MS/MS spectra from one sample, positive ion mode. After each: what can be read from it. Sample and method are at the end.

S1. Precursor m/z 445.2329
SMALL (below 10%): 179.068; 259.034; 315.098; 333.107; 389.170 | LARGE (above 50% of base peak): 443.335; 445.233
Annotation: Ion formula probably C20H39NaO7P+. tR 397 s.

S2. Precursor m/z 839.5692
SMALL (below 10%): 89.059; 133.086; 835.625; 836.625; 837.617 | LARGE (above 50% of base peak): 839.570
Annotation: Low-mass fragments fit 133.086 C6H13O3+, 89.059 C4H9O2+. Possible markers: 133.086 (polyethylene glycol unit), 89.059 (polyethylene glycol unit). Formula: undetermined. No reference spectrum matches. tR 393 s.

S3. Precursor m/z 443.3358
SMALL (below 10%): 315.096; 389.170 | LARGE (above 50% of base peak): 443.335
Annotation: Ion formula C23H48NaO6+; adduct and structure open. This ion alone may not settle the call. tR 399 s.

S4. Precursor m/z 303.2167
SMALL (below 10%): 90.027; 146.090; 173.082 | MEDIUM (10-50%): 201.149 [C11H21O3+] | LARGE (above 50% of base peak): 89.024 [C3H5O3+]; 145.086 [C7H13O3+]
Annotation: [M+H]+ of C16H30O5, probably dibutyl 2-butoxybutanedioate, CCCCOC(=O)CC(OCCCC)C(=O)OCCCC. tR 395 s.
Structure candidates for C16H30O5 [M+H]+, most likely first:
  dibutyl 2-butoxybutanedioate, CCCCOC(=O)CC(OCCCC)C(=O)OCCCC 0.72
  bis(2-methylpropyl) 2-(2-methylpropoxy)butanedioate, CC(C)COC(=O)CC(OCC(C)C)C(=O)OCC(C)C 0.03
  not listed 0.25

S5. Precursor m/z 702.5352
SMALL (below 10%): 85.102 [C6H13+]; 87.044 [C4H7O2+]; 113.132 [C8H17+]; 117.090 [C6H13O2+]; 141.163 [C10H21+]; 177.112 [C8H17O4+]; 178.119; 183.211 [C13H27+]; 221.145; 271.267; 503.310; 641.490; 686.516; 699.434 | MEDIUM (10-50%): 89.061 [C4H9O2+]; 133.086 [C6H13O3+]; 685.509 [C35H73O12+ (NH3 lost)] | LARGE (above 50% of base peak): 702.536 [precursor]
Annotation: Tentatively CCCCCCCCCCCCCOCCOCCOCCOCCOCCOCCOCCOCCOCCOCCOCCO or a related isomer (C35H72O12, [M+NH4]+). Class: Organooxygen compounds. tR 396 s.
Structure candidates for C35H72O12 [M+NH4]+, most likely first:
  CCCCCCCCCCCCCOCCOCCOCCOCCOCCOCCOCCOCCOCCOCCOCCO 0.41
  CC(C)CCCCCCCCCCOCCOCCOCCOCCOCCOCCOCCOCCOCCOCCOCCO 0.07
  not listed 0.52

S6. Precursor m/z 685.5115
SMALL (below 10%): 87.044 [C4H7O2+]; 99.118; 125.134; 134.087; 183.209; 620.452; 682.441 | MEDIUM (10-50%): 89.059 [C4H9O2+]; 177.111 [C8H17O4+]; 221.139 [C10H21O5+]; 265.164 [C12H25O6+]; 271.266; 315.289 [C19H39O3+]; 355.287; 503.306 [C22H47O12+]; 619.444 [C33H63O10+ (C2H10O2 lost)] | LARGE (above 50% of base peak): 133.086 [C6H13O3+]; 685.513 [precursor]
Annotation: Ion formula probably C35H73O12+. tR 395 s.
Structure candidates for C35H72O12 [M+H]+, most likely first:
  CCCCCCCCCCCCCOCCOCCOCCOCCOCCOCCOCCOCCOCCOCCOCCO 0.38
  CC(C)CCCCCCCCCCOCCOCCOCCOCCOCCOCCOCCOCCOCCOCCOCCO 0.03
  not listed 0.59

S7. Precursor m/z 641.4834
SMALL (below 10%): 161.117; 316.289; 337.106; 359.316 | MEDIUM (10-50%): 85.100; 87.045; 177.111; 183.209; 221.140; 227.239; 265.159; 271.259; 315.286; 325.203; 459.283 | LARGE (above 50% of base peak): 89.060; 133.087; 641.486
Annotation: Ion formula probably C33H69O11+. This ion alone may not settle the call. tR 403 s.

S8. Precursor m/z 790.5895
SMALL (below 10%): 85.100 [C6H13+]; 87.045; 97.102 [C7H13+]; 99.118 [C7H15+]; 113.133 [C8H17+]; 117.090; 175.101; 177.113 [C8H17O4+]; 183.210 [C13H27+]; 221.142 [C13H19NO2+•]; 271.263 [C17H35O2+]; 501.262; 773.565 [C39H81O14+ (NH3 lost)]; 774.562; 787.466 | MEDIUM (10-50%): 89.060 [C4H9O2+]; 133.085 [C6H13O3+] | LARGE (above 50% of base peak): 790.589 [precursor]
Annotation: Ion C39H84NO14+, likely [M+NH4]+ of C39H80O14; structure open. Class: Organooxygen compounds. tR 393 s.
Structure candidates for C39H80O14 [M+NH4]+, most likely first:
  CCCCCCCCCCCCCOCCOCCOCCOCCOCCOCCOCCOCCOCCOCCOCCOCCOCCO 0.37
  CC(C)CCCCCCCCCCOCCOCCOCCOCCOCCOCCOCCOCCOCCOCCOCCOCCOCCO 0.06
  not listed 0.57

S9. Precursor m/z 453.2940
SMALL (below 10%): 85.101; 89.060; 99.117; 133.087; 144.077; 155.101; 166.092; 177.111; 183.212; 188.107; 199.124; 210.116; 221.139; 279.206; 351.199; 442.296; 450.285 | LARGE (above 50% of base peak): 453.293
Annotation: Low-mass fragments fit 133.087 C6H13O3+, 99.117 C7H15+, 89.060 C4H9O2+, 85.101 C6H13+. Possible markers: 133.087 (polyethylene glycol unit), 89.060 (polyethylene glycol unit). Formula: undetermined. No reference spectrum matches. tR 391 s.

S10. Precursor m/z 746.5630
SMALL (below 10%): 85.102 [C6H13+]; 87.042; 113.134; 117.090; 134.090; 161.121; 178.115; 183.210 [C13H27+]; 265.162; 271.265; 663.466; 729.535 [C37H77O13+ (NH3 lost)]; 730.540; 743.445 | MEDIUM (10-50%): 89.059 [C4H9O2+]; 133.086 [C6H13O3+]; 177.113 | LARGE (above 50% of base peak): 746.563 [precursor]
Annotation: Tentatively CCCCCCCCCCCCCOCCOCCOCCOCCOCCOCCOCCOCCOCCOCCOCCOCCO or a related isomer (C37H76O13, [M+NH4]+). Class: Organooxygen compounds. A better scan would help confirm this. tR 394 s.
Structure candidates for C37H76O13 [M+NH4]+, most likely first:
  CCCCCCCCCCCCCOCCOCCOCCOCCOCCOCCOCCOCCOCCOCCOCCOCCO 0.36
  not listed 0.64

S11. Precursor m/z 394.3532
SMALL (below 10%): 89.060; 121.100; 183.211; 271.261 | MEDIUM (10-50%): 133.087; 177.114; 195.123 [C8H19O5+]; 378.333 | LARGE (above 50% of base peak): 377.326 [C21H45O5+ (NH3 lost)]
Annotation: Ion C21H48NO5+, likely [M+NH4]+ of C21H44O5; structure open. A better scan would help confirm this. tR 402 s.
Structure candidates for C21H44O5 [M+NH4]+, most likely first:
  2-[2-[2-(2-tridecoxyethoxy)ethoxy]ethoxy]ethanol, CCCCCCCCCCCCCOCCOCCOCCOCCO 0.21
  2-[2-[2-[2-(11-methyldodecoxy)ethoxy]ethoxy]ethoxy]ethanol, CC(C)CCCCCCCCCCOCCOCCOCCOCCO 0.09
  CCCCCCCCCC(C)CCOCCOCCOCCOCCO (in silico) 0.03
  not listed 0.67

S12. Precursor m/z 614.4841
SMALL (below 10%): 85.101 [C6H13+]; 99.116 [C7H15+]; 113.133; 127.147 [C9H19+]; 134.088; 183.211 [C13H27+]; 227.237 [C15H31O+]; 271.264 [C17H35O2+]; 415.256; 598.461; 599.464; 611.367 | MEDIUM (10-50%): 89.060 [C4H9O2+]; 133.086 [C6H13O3+]; 177.112 [C8H17O4+]; 325.198; 597.458 [C31H65O10+ (NH3 lost)] | LARGE (above 50% of base peak): 614.483 [precursor]
Annotation: Tentatively CCCCCCCCCCCCCOCCOCCOCCOCCOCCOCCOCCOCCOCCO or a related isomer (C31H64O10, [M+NH4]+). Class: Organooxygen compounds. tR 396 s.
Structure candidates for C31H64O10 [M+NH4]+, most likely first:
  CCCCCCCCCCCCCOCCOCCOCCOCCOCCOCCOCCOCCOCCO 0.37
  CC(C)CCCCCCCCCCOCCOCCOCCOCCOCCOCCOCCOCCOCCO 0.06
  CCCCCCCCCCC(C)COCCOCCOCCOCCOCCOCCOCCOCCOCCO 0.04
  not listed 0.53

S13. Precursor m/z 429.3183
SMALL (below 10%): 85.103; 89.060; 99.119; 113.132 [C8H17+]; 133.086; 144.078; 155.099; 177.112; 188.105; 199.119; 254.140; 329.184; 333.187; 420.287; 427.225; 427.303; 427.364 | LARGE (above 50% of base peak): 429.318 [precursor]
Annotation: [M+Na]+ of C22H46O6; probably Laureth-5, CCCCCCCCCCCCOCCOCCOCCOCCOCCO or a near isomer. tR 392 s.
Structure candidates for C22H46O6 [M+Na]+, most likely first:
  Laureth-5, CCCCCCCCCCCCOCCOCCOCCOCCOCCO 0.44
  not listed 0.56

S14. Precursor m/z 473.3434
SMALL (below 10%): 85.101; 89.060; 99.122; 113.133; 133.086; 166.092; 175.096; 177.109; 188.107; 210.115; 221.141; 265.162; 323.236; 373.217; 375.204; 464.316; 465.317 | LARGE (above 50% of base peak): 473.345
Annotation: Ion formula probably C24H50NaO7+. A better scan would help confirm this. tR 392 s.

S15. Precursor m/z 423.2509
SMALL (below 10%): 181.993; 255.063 [C8H16O7P+]; 349.178 [C16H30O6P+ (C4H10O lost)] | MEDIUM (10-50%): 134.984 [C3H4O4P+]; 152.995 [C3H6O5P+]; 162.979 [C4H4O5P+]; 199.000 [C4H8O7P+]; 237.052 [C8H14O6P+]; 293.115 [C12H22O6P+]; 311.126 [C12H24O7P+]; 367.189 [C16H32O7P+ (C4H8 lost)]; 423.251 [precursor] | LARGE (above 50% of base peak): 180.990 [C4H6O6P+]
Annotation: [M+H]+ of C20H39O7P, probably dibutyl 2-dibutoxyphosphorylbutanedioate, CCCCOC(=O)CC(C(=O)OCCCC)P(=O)(OCCCC)OCCCC. tR 397 s.
Structure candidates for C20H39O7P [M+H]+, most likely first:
  dibutyl 2-dibutoxyphosphorylbutanedioate, CCCCOC(=O)CC(C(=O)OCCCC)P(=O)(OCCCC)OCCCC 0.76
  not listed 0.24

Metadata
Species: Homo sapiens
Instrument: maXis
Preparation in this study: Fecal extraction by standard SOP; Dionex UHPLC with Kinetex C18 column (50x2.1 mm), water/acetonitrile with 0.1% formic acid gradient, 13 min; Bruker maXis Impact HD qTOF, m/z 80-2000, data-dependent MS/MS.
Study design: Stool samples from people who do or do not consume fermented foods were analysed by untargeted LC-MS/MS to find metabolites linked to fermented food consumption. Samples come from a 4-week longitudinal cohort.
Material: feces
Title: Danone fermentation study
Keywords: fecal, fermentation, fermented foods
Accession: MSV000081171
